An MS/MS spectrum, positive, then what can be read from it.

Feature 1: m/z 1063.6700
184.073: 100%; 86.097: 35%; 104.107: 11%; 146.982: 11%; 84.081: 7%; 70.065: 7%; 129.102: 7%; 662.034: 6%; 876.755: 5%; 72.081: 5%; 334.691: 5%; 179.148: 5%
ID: A weak lead: LPC 19:3, C27H50NO7P, [2M+H]+. This ion alone may not settle the call. Estimated probability 0.66. Observed at 6.0 min.
Peaks:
70.065 C4H8N+
72.081 C4H10N+
84.081 C5H10N+
86.097 C5H12N+
104.107 C5H14NO+
129.102 C6H13N2O+
184.073 C5H15NO4P+

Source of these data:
Source: Mus musculus
Mass spectrometer: Q Exactive
Extract: methanol-water (1:1)
Method: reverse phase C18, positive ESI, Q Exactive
Data set: ABX 3D Mouse Plates 1-16
MassIVE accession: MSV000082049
